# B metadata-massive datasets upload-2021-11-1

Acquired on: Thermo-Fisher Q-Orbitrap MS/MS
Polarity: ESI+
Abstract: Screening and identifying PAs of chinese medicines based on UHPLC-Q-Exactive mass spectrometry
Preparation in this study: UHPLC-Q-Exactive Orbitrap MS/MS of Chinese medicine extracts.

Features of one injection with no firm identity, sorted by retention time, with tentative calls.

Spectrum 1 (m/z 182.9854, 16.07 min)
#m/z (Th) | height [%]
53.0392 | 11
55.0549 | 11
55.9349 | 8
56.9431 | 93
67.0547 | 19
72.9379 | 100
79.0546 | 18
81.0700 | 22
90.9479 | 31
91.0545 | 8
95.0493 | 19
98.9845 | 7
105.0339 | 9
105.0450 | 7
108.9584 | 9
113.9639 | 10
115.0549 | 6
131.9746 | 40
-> Likely inorganic or metal-containing ion.

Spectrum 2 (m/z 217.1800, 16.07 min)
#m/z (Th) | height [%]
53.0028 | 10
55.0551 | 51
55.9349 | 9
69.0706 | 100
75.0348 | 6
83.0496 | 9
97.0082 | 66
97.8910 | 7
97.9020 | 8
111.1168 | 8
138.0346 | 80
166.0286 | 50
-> Ion C12H25O3+, likely [M+H]+ of C12H24O3; structure open. Some main peaks are unassigned, so the spectrum may be mixed.

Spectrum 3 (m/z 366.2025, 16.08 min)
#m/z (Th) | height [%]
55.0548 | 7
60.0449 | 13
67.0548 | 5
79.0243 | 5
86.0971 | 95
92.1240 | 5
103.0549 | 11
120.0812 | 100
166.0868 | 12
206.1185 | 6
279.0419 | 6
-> Ion C18H28N3O5+, likely [M+H]+ of C18H27N3O5; structure open.
Structure candidates for C18H27N3O5 [M+H]+, most likely first: Leu-Ser-Phe, CC(C)CC(N)C(=O)NC(CO)C(=O)NC(Cc1ccccc1)C(=O)O (30%) | Ser-Leu-Phe, CC(C)CC(NC(=O)C(N)CO)C(=O)NC(Cc1ccccc1)C(=O)O (8%) | Leu-Phe-Ser, CC(C)CC(N)C(=O)NC(Cc1ccccc1)C(=O)NC(CO)C(=O)O (7%) | Ile-Phe-Ser, CCC(C)C(N)C(=O)NC(Cc1ccccc1)C(=O)NC(CO)C(=O)O (3%) | something else (52%)
Fragment ions: 206.1185 C12H16NO2+ | 166.0868 C9H12NO2+ | 120.0812 C8H10N+ | 103.0549 C8H7+ | 86.0971 C5H12N+ | 67.0548 C5H7+ | 60.0449 C2H6NO+ | 55.0548 C4H7+
